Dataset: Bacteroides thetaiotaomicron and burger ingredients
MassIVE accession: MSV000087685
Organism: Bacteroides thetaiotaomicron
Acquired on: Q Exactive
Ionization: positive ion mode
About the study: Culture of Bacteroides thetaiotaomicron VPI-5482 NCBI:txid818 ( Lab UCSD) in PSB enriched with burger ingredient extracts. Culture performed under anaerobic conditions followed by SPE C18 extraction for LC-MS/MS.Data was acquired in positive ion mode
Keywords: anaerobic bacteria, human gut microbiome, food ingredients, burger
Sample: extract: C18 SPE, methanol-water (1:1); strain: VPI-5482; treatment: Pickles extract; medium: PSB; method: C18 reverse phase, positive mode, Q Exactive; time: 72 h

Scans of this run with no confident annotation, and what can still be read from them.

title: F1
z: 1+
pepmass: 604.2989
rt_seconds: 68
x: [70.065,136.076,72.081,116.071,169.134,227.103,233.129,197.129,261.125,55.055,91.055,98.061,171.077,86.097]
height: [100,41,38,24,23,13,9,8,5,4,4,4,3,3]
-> Tentatively beta-casochemotide-1, CC(C)C(NC(=O)C1CCCN1C(=O)C(N)Cc1ccc(O)cc1)C(=O)NC(CCC(=O)O)C(=O)N1CCCC1C(=O)O or a related isomer (C29H41N5O9, [M+H]+).
Possible structures for C29H41N5O9 [M+H]+ (probability): beta-casochemotide-1, CC(C)C(NC(=O)C1CCCN1C(=O)C(N)Cc1ccc(O)cc1)C(=O)NC(CCC(=O)O)C(=O)N1CCCC1C(=O)O, p=44%; none of these, p=56%
Peak assignments: 55.055 C4H7+; 70.065 C4H8N+; 72.081 C4H10N+; 116.071 C5H10NO2+; 136.076 C8H10NO+; 169.134 C9H17N2O+; 197.129 C10H17N2O2+; 227.103 C10H15N2O4+; 233.129 C13H17N2O2+

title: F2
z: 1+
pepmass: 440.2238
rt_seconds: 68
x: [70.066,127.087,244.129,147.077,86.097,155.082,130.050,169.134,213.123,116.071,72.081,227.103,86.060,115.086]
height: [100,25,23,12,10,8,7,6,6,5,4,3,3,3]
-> Small ions: 169.134 C9H17N2O+, 155.082 C7H11N2O2+, 147.077 C5H11N2O3+, 130.050 C5H8NO3+, 127.087 C6H11N2O+, 116.071 C5H10NO2+, 86.097 C5H12N+, 70.066 C4H8N+. Candidate ion formulas, none certain: C17H34N3O10+, score 0.15. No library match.

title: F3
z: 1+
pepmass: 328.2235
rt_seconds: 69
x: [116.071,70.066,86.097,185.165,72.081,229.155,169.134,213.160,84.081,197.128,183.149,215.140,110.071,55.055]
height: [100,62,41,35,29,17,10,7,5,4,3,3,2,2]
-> Tentatively Leu-Val-Pro, CC(C)CC(N)C(=O)NC(C(=O)N1CCCC1C(=O)O)C(C)C or a related isomer (C16H29N3O4, [M+H]+). Class: Carboxylic acids and derivatives.
Possible structures for C16H29N3O4 [M+H]+ (probability): Ile-Val-Pro, CCC(C)C(N)C(=O)NC(C(=O)N1CCCC1C(=O)O)C(C)C, p=14%; Leu-Val-Pro, CC(C)CC(N)C(=O)NC(C(=O)N1CCCC1C(=O)O)C(C)C, p=6%; Val-Ile-Pro, CCC(C)C(NC(=O)C(N)C(C)C)C(=O)N1CCCC1C(=O)O, p=6%; none of these, p=74%
Peak assignments: 70.066 C4H8N+; 72.081 C4H10N+; 84.081 C5H10N+; 86.097 C5H12N+; 116.071 C5H10NO2+; 169.134 C9H17N2O+ (loss of C7H13NO3); 185.165 C10H21N2O+ (loss of C6H9NO3); 213.160 C11H21N2O2+ (loss of C5H9NO2); 229.155 C11H21N2O3+ (loss of C5H9NO)

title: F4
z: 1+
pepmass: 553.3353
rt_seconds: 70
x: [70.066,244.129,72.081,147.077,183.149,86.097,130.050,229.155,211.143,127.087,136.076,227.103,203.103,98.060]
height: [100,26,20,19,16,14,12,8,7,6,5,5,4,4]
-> Tentatively CC(C)CC(N)C(=O)N1CCCC1C(=O)NC(C(=O)N1CCCC1C(=O)NC(CCC(N)=O)C(=O)O)C(C)C or a related isomer (C26H44N6O7, [M+H]+).
Possible structures for C26H44N6O7 [M+H]+ (probability): CC(C)CC(N)C(=O)N1CCCC1C(=O)NC(C(=O)N1CCCC1C(=O)NC(CCC(N)=O)C(=O)O)C(C)C, p=32%; none of these, p=68%
Peak assignments: 70.066 C4H8N+; 72.081 C4H10N+; 86.097 C5H12N+; 127.087 C6H11N2O+; 130.050 C5H8NO3+; 136.076 C8H10NO+; 147.077 C5H11N2O3+; 183.149 C10H19N2O+; 227.103 C10H15N2O4+; 229.155 C11H21N2O3+; 244.129 C10H18N3O4+

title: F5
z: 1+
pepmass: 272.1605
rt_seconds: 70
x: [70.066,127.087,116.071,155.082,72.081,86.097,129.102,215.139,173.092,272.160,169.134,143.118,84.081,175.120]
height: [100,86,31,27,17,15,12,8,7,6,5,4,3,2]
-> Tentatively Gly-Pro-Val, CC(C)C(NC(=O)C1CCCN1C(=O)CN)C(=O)O or a related isomer (C12H21N3O4, [M+H]+). Class: Polypeptides.
Possible structures for C12H21N3O4 [M+H]+ (probability): Gly-Pro-Val, CC(C)C(NC(=O)C1CCCN1C(=O)CN)C(=O)O, p=67%; none of these, p=33%
Peak assignments: 70.066 C4H8N+; 72.081 C4H10N+; 86.097 C5H12N+ (loss of C7H10N2O4); 116.071 C5H10NO2+ (loss of C7H12N2O2); 127.087 C6H11N2O+ (loss of C6H11NO3); 129.102 C6H13N2O+ (loss of C6H9NO3); 143.118 C7H15N2O+ (loss of C5H7NO3); 155.082 C7H11N2O2+ (loss of C5H11NO2); 169.134 C9H17N2O+ (loss of C3H5NO3); 173.092 C7H13N2O3+ (loss of C5H9NO); 215.139 C10H19N2O3+ (loss of C2H3NO); 272.160 C12H22N3O4+ precursor

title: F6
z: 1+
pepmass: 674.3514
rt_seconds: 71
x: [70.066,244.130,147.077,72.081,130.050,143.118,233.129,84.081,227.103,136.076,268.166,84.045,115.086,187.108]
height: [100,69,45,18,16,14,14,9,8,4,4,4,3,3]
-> Tentatively CC(N)C(=O)NC(C(=O)N1CCCC1C(=O)NC(Cc1ccc(O)cc1)C(=O)N1CCCC1C(=O)NC(CCC(N)=O)C(=O)O)C(C)C or a related isomer (C32H47N7O9, [M+H]+).
Possible structures for C32H47N7O9 [M+H]+ (probability): CC(N)C(=O)NC(C(=O)N1CCCC1C(=O)NC(Cc1ccc(O)cc1)C(=O)N1CCCC1C(=O)NC(CCC(N)=O)C(=O)O)C(C)C, p=34%; none of these, p=66%
Peak assignments: 70.066 C4H8N+; 72.081 C4H10N+; 84.045 C4H6NO+; 84.081 C5H10N+; 130.050 C5H8NO3+; 136.076 C8H10NO+; 143.118 C7H15N2O+; 147.077 C5H11N2O3+; 227.103 C10H15N2O4+; 233.129 C13H17N2O2+; 244.130 C10H18N3O4+; 268.166 C13H22N3O3+

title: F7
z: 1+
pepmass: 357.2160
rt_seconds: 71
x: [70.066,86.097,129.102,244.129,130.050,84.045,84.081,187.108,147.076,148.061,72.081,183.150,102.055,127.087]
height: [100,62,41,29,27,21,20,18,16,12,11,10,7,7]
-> Small ions: 148.061 C5H10NO4+, 147.076 C5H11N2O3+, 130.050 C5H8NO3+, 129.102 C6H13N2O+, 127.087 C6H11N2O+, 102.055 C4H8NO2+, 86.097 C5H12N+, 84.081 C5H10N+, 84.045 C4H6NO+, 72.081 C4H10N+, 70.066 C4H8N+. Formula: undetermined. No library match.

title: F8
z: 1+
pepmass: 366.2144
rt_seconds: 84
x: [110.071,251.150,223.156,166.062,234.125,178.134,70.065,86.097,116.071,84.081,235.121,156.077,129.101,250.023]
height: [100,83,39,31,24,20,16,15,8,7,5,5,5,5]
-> Tentatively CC(C)CC(N)C(=O)NC(Cc1cnc[nH]1)C(=O)N1CCCC1C(=O)O or a related isomer (C17H27N5O4, [M+H]+).
Possible structures for C17H27N5O4 [M+H]+ (probability): CC(C)CC(N)C(=O)NC(Cc1cnc[nH]1)C(=O)N1CCCC1C(=O)O, p=39%; CCC(C)C(N)C(=O)NC(Cc1cnc[nH]1)C(=O)N1CCCC1C(=O)O, p=17%; none of these, p=44%
Peak assignments: 70.065 C4H8N+; 84.081 C5H10N+; 86.097 C5H12N+; 110.071 C5H8N3+; 116.071 C5H10NO2+; 156.077 C6H10N3O2+; 166.062 C7H8N3O2+; 178.134 C10H16N3+ (loss of C7H12N2O4); 223.156 C11H19N4O+ (loss of C6H9NO3); 234.125 C12H16N3O2+ (loss of C5H12N2O2); 251.150 C12H19N4O2+ (loss of C5H9NO2)

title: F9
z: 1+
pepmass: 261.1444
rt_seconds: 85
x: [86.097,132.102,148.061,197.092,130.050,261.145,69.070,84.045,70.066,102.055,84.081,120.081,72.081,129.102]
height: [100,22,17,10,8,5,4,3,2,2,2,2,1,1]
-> Likely Leu-Glu, CC(C)CC(N)C(=O)NC(CCC(=O)O)C(=O)O or a close isomer (C11H20N2O5, [M+H]+).
Possible structures for C11H20N2O5 [M+H]+ (probability): Leu-Glu, CC(C)CC(N)C(=O)NC(CCC(=O)O)C(=O)O, p=86%; none of these, p=14%
Peak assignments: 86.097 C5H12N+ (loss of C6H9NO5); 130.050 C5H8NO3+ (loss of C6H13NO2); 132.102 C6H14NO2+ (loss of C5H7NO3); 148.061 C5H10NO4+ (loss of C6H11NO); 197.092 C9H13N2O3+ (loss of C2H8O2); 261.145 C11H21N2O5+ precursor

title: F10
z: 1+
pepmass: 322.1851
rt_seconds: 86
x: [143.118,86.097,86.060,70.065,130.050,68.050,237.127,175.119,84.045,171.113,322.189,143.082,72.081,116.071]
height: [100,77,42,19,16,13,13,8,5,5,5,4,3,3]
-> Best ion formula, uncertain: C15H24N5O3+.
Peak assignments: 68.050 C4H6N+; 70.065 C4H8N+; 84.045 C4H6NO+; 86.060 C4H8NO+; 86.097 C5H12N+; 130.050 C5H8NO3+ (loss of C10H16N4); 143.118 C7H15N2O+ (loss of C8H9N3O2); 171.113 C8H15N2O2+ (loss of C7H9N3O); 175.119 C6H15N4O2+ (loss of C9H9NO); 322.189 C15H24N5O3+ precursor

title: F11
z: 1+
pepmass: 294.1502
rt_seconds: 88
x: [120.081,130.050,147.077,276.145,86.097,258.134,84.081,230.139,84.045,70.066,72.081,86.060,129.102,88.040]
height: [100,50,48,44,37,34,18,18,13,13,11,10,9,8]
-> Small ions: 147.077 C5H11N2O3+, 130.050 C5H8NO3+, 120.081 C8H10N+, 88.040 C3H6NO2+, 86.097 C5H12N+, 86.060 C4H8NO+, 84.081 C5H10N+, 84.045 C4H6NO+, 72.081 C4H10N+, 70.066 C4H8N+. Formula: undetermined. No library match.

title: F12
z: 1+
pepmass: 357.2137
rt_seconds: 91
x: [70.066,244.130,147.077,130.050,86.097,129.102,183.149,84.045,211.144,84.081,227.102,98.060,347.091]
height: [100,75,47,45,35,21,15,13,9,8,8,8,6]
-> Tentatively Ile-Pro-Gln, CCC(C)C(N)C(=O)N1CCCC1C(=O)NC(CCC(N)=O)C(=O)O or a related isomer (C16H28N4O5, [M+H]+).
Possible structures for C16H28N4O5 [M+H]+ (probability): Leu-Pro-Gln, CC(C)CC(N)C(=O)N1CCCC1C(=O)NC(CCC(N)=O)C(=O)O, p=24%; Ile-Pro-Gln, CCC(C)C(N)C(=O)N1CCCC1C(=O)NC(CCC(N)=O)C(=O)O, p=15%; none of these, p=61%
Peak assignments: 70.066 C4H8N+; 84.045 C4H6NO+; 84.081 C5H10N+; 86.097 C5H12N+; 98.060 C5H8NO+; 129.102 C6H13N2O+; 130.050 C5H8NO3+; 147.077 C5H11N2O3+; 183.149 C10H19N2O+ (loss of C6H10N2O4); 211.144 C11H19N2O2+ (loss of C5H10N2O3); 244.130 C10H18N3O4+ (loss of C6H11NO)

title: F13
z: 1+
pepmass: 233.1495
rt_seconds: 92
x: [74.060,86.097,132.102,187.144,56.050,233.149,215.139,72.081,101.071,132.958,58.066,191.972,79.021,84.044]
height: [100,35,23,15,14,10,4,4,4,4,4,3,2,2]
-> C10H21N2O4+; most likely C10H20N2O4 as [M+H]+. No structure assigned.
Possible structures for C10H20N2O4 [M+H]+ (probability): Threonylleucine, CC(C)CC(NC(=O)C(N)C(C)O)C(=O)O, p=30%; Thr-Ile, CCC(C)C(NC(=O)C(N)C(C)O)C(=O)O, p=10%; none of these, p=60%
Peak assignments: 56.050 C3H6N+ (loss of C7H15NO4); 74.060 C3H8NO+ (loss of C7H13NO3); 86.097 C5H12N+ (loss of C5H9NO4); 132.102 C6H14NO2+ (loss of C4H7NO2); 187.144 C9H19N2O2+ (loss of CH2O2); 233.149 C10H21N2O4+ precursor

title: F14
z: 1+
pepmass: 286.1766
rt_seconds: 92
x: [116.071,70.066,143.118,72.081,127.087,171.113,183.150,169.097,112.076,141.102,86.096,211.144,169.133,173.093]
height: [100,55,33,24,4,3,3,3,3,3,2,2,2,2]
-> Tentatively Ala-Val-Pro, CC(N)C(=O)NC(C(=O)N1CCCC1C(=O)O)C(C)C or a related isomer (C13H23N3O4, [M+H]+).
Possible structures for C13H23N3O4 [M+H]+ (probability): Ala-Val-Pro, CC(N)C(=O)NC(C(=O)N1CCCC1C(=O)O)C(C)C, p=32%; Val-Ala-Pro, CC(NC(=O)C(N)C(C)C)C(=O)N1CCCC1C(=O)O, p=4%; CC(C)CC(N)C(=O)NCC(=O)N1CCCC1C(=O)O, p=4%; none of these, p=60%
Peak assignments: 70.066 C4H8N+; 72.081 C4H10N+; 116.071 C5H10NO2+ (loss of C8H14N2O2); 143.118 C7H15N2O+ (loss of C6H9NO3)

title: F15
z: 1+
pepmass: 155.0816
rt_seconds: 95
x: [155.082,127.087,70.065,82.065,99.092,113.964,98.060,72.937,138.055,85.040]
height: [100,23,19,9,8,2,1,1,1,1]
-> Likely Cyclo-prolylglycine, O=C1NCC(=O)N2CCCC12 or a close isomer (C7H10N2O2, [M+H]+). Class: Carboxylic acids and derivatives.
Possible structures for C7H10N2O2 [M+H]+ (probability): Cyclo-prolylglycine, O=C1NCC(=O)N2CCCC12, p=77%; none of these, p=23%
Peak assignments: 70.065 C4H8N+ (loss of C3H3NO2); 82.065 C5H8N+ (loss of C2H3NO2); 98.060 C5H8NO+ (loss of C2H3NO); 99.092 C5H11N2+ (loss of C2O2); 127.087 C6H11N2O+ (loss of CO); 155.082 C7H11N2O2+ precursor

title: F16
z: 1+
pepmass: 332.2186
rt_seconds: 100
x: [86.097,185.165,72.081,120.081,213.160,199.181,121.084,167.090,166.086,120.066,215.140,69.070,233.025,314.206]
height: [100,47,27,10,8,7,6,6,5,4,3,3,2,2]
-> C15H30N3O5+; most likely C15H29N3O5 as [M+H]+. No structure assigned. Class: Polypeptides.
Possible structures for C15H29N3O5 [M+H]+ (probability): Ile-Ile-Ser, CCC(C)C(N)C(=O)NC(C(=O)NC(CO)C(=O)O)C(C)CC, p=9%; Ile-Leu-Ser, CCC(C)C(N)C(=O)NC(CC(C)C)C(=O)NC(CO)C(=O)O, p=8%; Leu-Ile-Ser, CCC(C)C(NC(=O)C(N)CC(C)C)C(=O)NC(CO)C(=O)O, p=7%; Leu-Leu-Ser, CC(C)CC(N)C(=O)NC(CC(C)C)C(=O)NC(CO)C(=O)O, p=5%; none of these, p=71%
Peak assignments: 72.081 C4H10N+; 86.097 C5H12N+; 120.066 C4H10NO3+; 120.081 C8H10N+; 166.086 C9H12NO2+ (loss of C6H18N2O3); 185.165 C10H21N2O+ (loss of C5H9NO4); 199.181 C11H23N2O+ (loss of C4H7NO4); 213.160 C11H21N2O2+ (loss of C4H9NO3)

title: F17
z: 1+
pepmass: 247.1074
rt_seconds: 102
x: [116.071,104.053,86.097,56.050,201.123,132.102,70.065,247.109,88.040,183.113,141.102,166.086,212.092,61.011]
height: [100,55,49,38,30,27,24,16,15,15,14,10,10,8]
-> Small ions: 141.102 C7H13N2O+, 116.071 C5H10NO2+, 88.040 C3H6NO2+, 86.097 C5H12N+, 70.065 C4H8N+, 56.050 C3H6N+. Formula: undetermined. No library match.

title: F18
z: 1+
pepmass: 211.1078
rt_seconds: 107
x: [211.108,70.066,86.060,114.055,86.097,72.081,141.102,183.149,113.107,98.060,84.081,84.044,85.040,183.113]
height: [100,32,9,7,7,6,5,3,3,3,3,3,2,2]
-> Tentatively Cyclic-Pro-hyp, O=C1C2CC(O)CN2C(=O)C2CCCN12 or a related isomer (C10H14N2O3, [M+H]+).
Possible structures for C10H14N2O3 [M+H]+ (probability): Cyclic-Pro-hyp, O=C1C2CC(O)CN2C(=O)C2CCCN12, p=54%; none of these, p=46%
Peak assignments: 70.066 C4H8N+ (loss of C6H7NO3); 72.081 C4H10N+ (loss of C6H5NO3); 84.044 C4H6NO+ (loss of C6H9NO2); 84.081 C5H10N+ (loss of C5H5NO3); 85.040 C3H5N2O+ (loss of C7H10O2); 86.060 C4H8NO+ (loss of C6H7NO2); 86.097 C5H12N+ (loss of C5H3NO3); 98.060 C5H8NO+ (loss of C5H7NO2); 113.107 C6H13N2+ (loss of C4H2O3); 114.055 C5H8NO2+ (loss of C5H7NO); 141.102 C7H13N2O+ (loss of C3H2O2); 183.113 C9H15N2O2+ (loss of CO); 211.108 C10H15N2O3+ precursor

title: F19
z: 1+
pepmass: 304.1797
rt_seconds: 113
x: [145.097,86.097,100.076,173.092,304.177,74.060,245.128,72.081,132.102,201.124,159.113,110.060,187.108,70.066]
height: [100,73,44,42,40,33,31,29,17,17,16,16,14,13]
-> Small ions: 159.113 C7H15N2O2+, 145.097 C6H13N2O2+, 132.102 C6H14NO2+, 110.060 C6H8NO+, 100.076 C5H10NO+, 86.097 C5H12N+, 74.060 C3H8NO+, 72.081 C4H10N+, 70.066 C4H8N+. Formula: undetermined. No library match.

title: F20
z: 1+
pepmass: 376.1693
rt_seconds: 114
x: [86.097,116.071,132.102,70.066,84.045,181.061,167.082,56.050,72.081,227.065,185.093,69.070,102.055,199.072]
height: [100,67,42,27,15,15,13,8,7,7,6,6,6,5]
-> Candidate ion formulas, none certain: C19H26N3O3S+, score 0.88. The first would be C19H25N3O3S as [M+H]+. Assuming C19H26N3O3S+: fragments: 227.065 C13H11N2S+, 185.093 C8H13N2O3+, 181.061 C8H9N2O3+, 167.082 C8H11N2O2+, 132.102 C6H14NO2+, 116.071 C5H10NO2+, 102.055 C4H8NO2+, 86.097 C5H12N+, 84.045 C4H6NO+, 72.081 C4H10N+, 70.066 C4H8N+, 69.070 C5H9+, 56.050 C3H6N+. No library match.

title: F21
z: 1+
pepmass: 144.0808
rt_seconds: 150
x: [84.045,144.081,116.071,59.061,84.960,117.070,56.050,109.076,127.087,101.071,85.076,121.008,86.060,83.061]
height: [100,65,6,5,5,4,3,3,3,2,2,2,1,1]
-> Best ion formula, uncertain: C10H10N+. May be an in-source fragment. Some main peaks are unassigned, so the spectrum may be mixed.

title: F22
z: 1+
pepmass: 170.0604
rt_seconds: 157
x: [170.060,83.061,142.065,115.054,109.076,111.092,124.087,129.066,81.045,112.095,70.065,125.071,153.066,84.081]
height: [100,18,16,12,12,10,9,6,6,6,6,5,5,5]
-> Best ion formula, uncertain: C11H8NO+.

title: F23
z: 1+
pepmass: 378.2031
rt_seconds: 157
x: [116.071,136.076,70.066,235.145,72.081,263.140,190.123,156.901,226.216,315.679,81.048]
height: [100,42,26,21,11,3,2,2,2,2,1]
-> Tentatively Tyr-Val-Pro, CC(C)C(NC(=O)C(N)Cc1ccc(O)cc1)C(=O)N1CCCC1C(=O)O or a related isomer (C19H27N3O5, [M+H]+).
Possible structures for C19H27N3O5 [M+H]+ (probability): Val-Tyr-Pro, CC(C)C(N)C(=O)NC(Cc1ccc(O)cc1)C(=O)N1CCCC1C(=O)O, p=27%; Tyr-Val-Pro, CC(C)C(NC(=O)C(N)Cc1ccc(O)cc1)C(=O)N1CCCC1C(=O)O, p=20%; none of these, p=53%
Peak assignments: 70.066 C4H8N+; 72.081 C4H10N+; 116.071 C5H10NO2+; 136.076 C8H10NO+; 235.145 C13H19N2O2+ (loss of C6H9NO3)

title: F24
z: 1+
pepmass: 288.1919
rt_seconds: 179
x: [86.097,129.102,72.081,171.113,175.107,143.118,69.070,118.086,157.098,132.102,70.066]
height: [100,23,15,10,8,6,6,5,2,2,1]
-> Tentatively Ile-Gly-Val, CCC(C)C(N)C(=O)NCC(=O)NC(C(=O)O)C(C)C or a related isomer (C13H25N3O4, [M+H]+).
Possible structures for C13H25N3O4 [M+H]+ (probability): Ile-Gly-Val, CCC(C)C(N)C(=O)NCC(=O)NC(C(=O)O)C(C)C, p=57%; Leu-Gly-Val, CC(C)CC(N)C(=O)NCC(=O)NC(C(=O)O)C(C)C, p=6%; none of these, p=37%
Peak assignments: 69.070 C5H9+; 72.081 C4H10N+; 86.097 C5H12N+; 118.086 C5H12NO2+ (loss of C8H14N2O2); 129.102 C6H13N2O+ (loss of C7H13NO3); 143.118 C7H15N2O+ (loss of C6H11NO3); 171.113 C8H15N2O2+ (loss of C5H11NO2); 175.107 C7H15N2O3+ (loss of C6H11NO)

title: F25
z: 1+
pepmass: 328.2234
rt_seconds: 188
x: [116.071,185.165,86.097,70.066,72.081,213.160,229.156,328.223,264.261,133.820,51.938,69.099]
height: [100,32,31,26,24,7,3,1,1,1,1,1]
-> Tentatively Leu-Val-Pro, CC(C)CC(N)C(=O)NC(C(=O)N1CCCC1C(=O)O)C(C)C or a related isomer (C16H29N3O4, [M+H]+).
Possible structures for C16H29N3O4 [M+H]+ (probability): Ile-Val-Pro, CCC(C)C(N)C(=O)NC(C(=O)N1CCCC1C(=O)O)C(C)C, p=10%; Val-Ile-Pro, CCC(C)C(NC(=O)C(N)C(C)C)C(=O)N1CCCC1C(=O)O, p=8%; Leu-Val-Pro, CC(C)CC(N)C(=O)NC(C(=O)N1CCCC1C(=O)O)C(C)C, p=6%; Val-Leu-Pro, CC(C)CC(NC(=O)C(N)C(C)C)C(=O)N1CCCC1C(=O)O, p=4%; none of these, p=72%
Peak assignments: 70.066 C4H8N+; 72.081 C4H10N+; 86.097 C5H12N+; 116.071 C5H10NO2+; 185.165 C10H21N2O+ (loss of C6H9NO3); 213.160 C11H21N2O2+ (loss of C5H9NO2); 328.223 C16H30N3O4+ precursor

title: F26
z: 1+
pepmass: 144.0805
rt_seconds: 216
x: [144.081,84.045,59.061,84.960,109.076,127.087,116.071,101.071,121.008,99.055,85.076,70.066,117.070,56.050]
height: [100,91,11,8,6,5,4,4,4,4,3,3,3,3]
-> Best ion formula, uncertain: C10H10N+. May be an in-source fragment. Some main peaks are unassigned, so the spectrum may be mixed.

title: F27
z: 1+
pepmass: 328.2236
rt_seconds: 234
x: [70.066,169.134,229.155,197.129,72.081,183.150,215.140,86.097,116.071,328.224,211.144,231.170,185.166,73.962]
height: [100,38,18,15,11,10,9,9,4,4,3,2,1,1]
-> Tentatively Diprotin B, CC(C)CC(NC(=O)C1CCCN1C(=O)C(N)C(C)C)C(=O)O or a related isomer (C16H29N3O4, [M+H]+). Class: Carboxylic acids and derivatives.
Possible structures for C16H29N3O4 [M+H]+ (probability): Diprotin B, CC(C)CC(NC(=O)C1CCCN1C(=O)C(N)C(C)C)C(=O)O, p=30%; CCC(C)C(NC(=O)C1CCCN1C(=O)C(N)C(C)C)C(=O)O, p=11%; none of these, p=59%
Peak assignments: 70.066 C4H8N+; 72.081 C4H10N+; 86.097 C5H12N+; 116.071 C5H10NO2+; 169.134 C9H17N2O+ (loss of C7H13NO3); 183.150 C10H19N2O+ (loss of C6H11NO3); 197.129 C10H17N2O2+ (loss of C6H13NO2); 215.140 C10H19N2O3+ (loss of C6H11NO); 229.155 C11H21N2O3+ (loss of C5H9NO); 328.224 C16H30N3O4+ precursor

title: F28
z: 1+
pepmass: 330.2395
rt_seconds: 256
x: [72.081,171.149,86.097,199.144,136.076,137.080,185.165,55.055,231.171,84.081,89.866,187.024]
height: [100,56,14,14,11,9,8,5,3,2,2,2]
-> C16H32N3O4+; most likely C16H31N3O4 as [M+H]+. No structure assigned.
Possible structures for C16H31N3O4 [M+H]+ (probability): Val-Val-Leu, CC(C)CC(NC(=O)C(NC(=O)C(N)C(C)C)C(C)C)C(=O)O, p=29%; Val-Val-Ile, CCC(C)C(NC(=O)C(NC(=O)C(N)C(C)C)C(C)C)C(=O)O, p=18%; none of these, p=53%
Peak assignments: 55.055 C4H7+; 72.081 C4H10N+; 86.097 C5H12N+; 136.076 C8H10NO+ (loss of C8H22N2O3); 171.149 C9H19N2O+ (loss of C7H13NO3); 185.165 C10H21N2O+ (loss of C6H11NO3); 199.144 C10H19N2O2+ (loss of C6H13NO2)

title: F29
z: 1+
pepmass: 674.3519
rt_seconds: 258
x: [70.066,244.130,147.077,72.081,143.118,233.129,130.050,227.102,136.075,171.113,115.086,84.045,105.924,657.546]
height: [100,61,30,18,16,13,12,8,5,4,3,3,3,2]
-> Tentatively CC(N)C(=O)NC(C(=O)N1CCCC1C(=O)NC(Cc1ccc(O)cc1)C(=O)N1CCCC1C(=O)NC(CCC(N)=O)C(=O)O)C(C)C or a related isomer (C32H47N7O9, [M+H]+).
Possible structures for C32H47N7O9 [M+H]+ (probability): CC(N)C(=O)NC(C(=O)N1CCCC1C(=O)NC(Cc1ccc(O)cc1)C(=O)N1CCCC1C(=O)NC(CCC(N)=O)C(=O)O)C(C)C, p=37%; none of these, p=63%
Peak assignments: 70.066 C4H8N+; 72.081 C4H10N+; 130.050 C5H8NO3+; 136.075 C8H10NO+; 143.118 C7H15N2O+; 147.077 C5H11N2O3+; 171.113 C8H15N2O2+; 227.102 C10H15N2O4+; 233.129 C13H17N2O2+; 244.130 C10H18N3O4+
